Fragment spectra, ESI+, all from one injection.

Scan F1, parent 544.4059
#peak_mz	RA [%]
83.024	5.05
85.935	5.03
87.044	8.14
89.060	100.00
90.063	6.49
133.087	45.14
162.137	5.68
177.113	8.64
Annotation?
Ion formula probably C26H58NO10+. The call may need more than this one scan. Observed at 12.7 min.
Annotated peaks: 133.087 = C6H13O3+; 89.060 = C4H9O2+; 87.044 = C4H7O2+

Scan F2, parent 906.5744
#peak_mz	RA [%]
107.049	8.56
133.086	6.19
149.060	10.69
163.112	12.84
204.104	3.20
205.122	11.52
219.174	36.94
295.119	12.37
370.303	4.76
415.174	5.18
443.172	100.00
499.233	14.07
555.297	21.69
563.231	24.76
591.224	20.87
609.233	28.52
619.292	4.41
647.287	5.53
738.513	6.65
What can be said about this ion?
Fragments with one fitting formula: 163.112 C11H15O+, 133.086 C6H13O3+, 107.049 C7H7O+. Observed at 11.4 min.

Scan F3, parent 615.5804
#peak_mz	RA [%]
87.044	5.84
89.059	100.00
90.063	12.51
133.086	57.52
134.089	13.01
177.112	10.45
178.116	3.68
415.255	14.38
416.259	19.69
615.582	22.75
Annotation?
Likely CCCCCCCCCCCCCCCCCC(=O)NCCNC(=O)CCCCCCCCCCCCCCCCC or a close isomer (C38H76N2O2, [M+Na]+). Likely class: Fatty Acyls. Another ion of the same compound would help confirm this. Observed at 13.6 min.
Annotated peaks: 615.582 = C38H76N2NaO2+ (precursor); 87.044 = C4H7O2+

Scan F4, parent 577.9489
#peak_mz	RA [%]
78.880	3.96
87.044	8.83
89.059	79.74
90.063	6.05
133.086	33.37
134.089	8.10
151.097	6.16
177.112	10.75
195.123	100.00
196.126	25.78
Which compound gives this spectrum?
Fragments with one fitting formula: 151.097 C6H15O4+, 133.086 C6H13O3+, 89.059 C4H9O2+, 87.044 C4H7O2+. Often a marker: 133.086 (polyethylene glycol unit), 89.059 (polyethylene glycol unit); isomers are possible. Observed at 13.2 min.

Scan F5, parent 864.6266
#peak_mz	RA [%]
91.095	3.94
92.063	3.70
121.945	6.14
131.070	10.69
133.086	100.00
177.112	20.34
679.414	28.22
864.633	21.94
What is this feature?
C42H90NO16+; most likely C42H86O16 as [M+NH4]+. No structure assigned. Observed at 12.2 min.
Structure candidates for C42H86O16 [M+NH4]+, most likely first: CCCCCCCCCCCCOCCOCCOCCOCCOCCOCCOCCOCCOCCOCCOCCOCCOCCOCCOCCO: 0.50; not listed: 0.50
Annotated peaks: 864.633 = C42H90NO16+ (precursor); 177.112 = C8H17O4+; 133.086 = C6H13O3+; 131.070 = C6H11O3+

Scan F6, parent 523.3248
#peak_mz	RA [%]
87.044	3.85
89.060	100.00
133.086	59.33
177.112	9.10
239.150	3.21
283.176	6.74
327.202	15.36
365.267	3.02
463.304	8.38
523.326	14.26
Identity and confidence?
C27H48NaO8+; most likely C27H48O8 as [M+Na]+. No structure assigned. Observed at 11.4 min.
Structure candidates for C27H48O8 [M+Na]+, most likely first: 2,3-diacetyloxypropyl 12-acetyloxyoctadecanoate, CCCCCCC(CCCCCCCCCCC(=O)OCC(COC(C)=O)OC(C)=O)OC(C)=O: 0.24; 1,3-diacetyloxypropan-2-yl 12-acetyloxyoctadecanoate, CCCCCCC(CCCCCCCCCCC(=O)OC(COC(C)=O)COC(C)=O)OC(C)=O: 0.07; 1,3-diacetyloxypropan-2-yl 10-acetyloxyoctadecanoate, CCCCCCCCC(CCCCCCCCC(=O)OC(COC(C)=O)COC(C)=O)OC(C)=O: 0.07; 1,3-diacetyloxypropan-2-yl 9-acetyloxyoctadecanoate, CCCCCCCCCC(CCCCCCCC(=O)OC(COC(C)=O)COC(C)=O)OC(C)=O: 0.05; 2,3-diacetyloxypropyl 3-acetyloxyoctadecanoate, CCCCCCCCCCCCCCCC(CC(=O)OCC(COC(C)=O)OC(C)=O)OC(C)=O: 0.05; not listed: 0.52
Annotated peaks: 523.326 = C27H48NaO8+ (precursor); 327.202 = C14H31O8+

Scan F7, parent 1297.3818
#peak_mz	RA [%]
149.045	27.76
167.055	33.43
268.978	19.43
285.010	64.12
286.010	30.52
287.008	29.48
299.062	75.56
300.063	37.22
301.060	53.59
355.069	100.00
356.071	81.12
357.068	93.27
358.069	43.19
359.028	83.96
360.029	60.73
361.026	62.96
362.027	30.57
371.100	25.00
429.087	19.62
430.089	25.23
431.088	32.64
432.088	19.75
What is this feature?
Likely siloxane background ion. Observed at 13.8 min.

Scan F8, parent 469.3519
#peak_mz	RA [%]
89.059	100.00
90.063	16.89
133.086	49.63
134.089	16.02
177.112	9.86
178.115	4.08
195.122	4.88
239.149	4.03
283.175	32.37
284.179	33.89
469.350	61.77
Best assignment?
Ion formula probably C25H50NaO6+. Observed at 11.9 min.
Annotated peaks: 469.350 = C25H50NaO6+ (precursor); 239.149 = C10H23O6+; 195.122 = C8H19O5+

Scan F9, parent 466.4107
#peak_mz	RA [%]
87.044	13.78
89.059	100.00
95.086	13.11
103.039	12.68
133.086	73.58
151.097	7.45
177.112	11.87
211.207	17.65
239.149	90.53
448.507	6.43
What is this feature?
Tentatively CCCCCCCCCCCCCCCOCCOCCOCCOCCOCCO or a related isomer (C25H52O6, [M+NH4]+). Observed at 12.3 min.
Structure candidates for C25H52O6 [M+NH4]+, most likely first: CCCCCCCCCCCCCCCOCCOCCOCCOCCOCCO: 0.52; not listed: 0.48
Annotated peaks: 239.149 = C10H23O6+; 151.097 = C6H15O4+; 103.039 = C4H7O3+; 95.086 = C7H11+; 87.044 = C4H7O2+

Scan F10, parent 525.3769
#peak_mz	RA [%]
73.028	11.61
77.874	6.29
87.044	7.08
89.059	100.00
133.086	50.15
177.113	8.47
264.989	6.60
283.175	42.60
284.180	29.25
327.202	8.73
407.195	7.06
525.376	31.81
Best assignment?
Fragments with one fitting formula: 133.086 C6H13O3+, 89.059 C4H9O2+, 87.044 C4H7O2+, 73.028 C3H5O2+. Often a marker: 133.086 (polyethylene glycol unit), 89.059 (polyethylene glycol unit); isomers are possible. Observed at 11.7 min.

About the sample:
Organism: Amycolatopsis japonicum
Mass spectrometer: Orbitrap ID-X
Preparation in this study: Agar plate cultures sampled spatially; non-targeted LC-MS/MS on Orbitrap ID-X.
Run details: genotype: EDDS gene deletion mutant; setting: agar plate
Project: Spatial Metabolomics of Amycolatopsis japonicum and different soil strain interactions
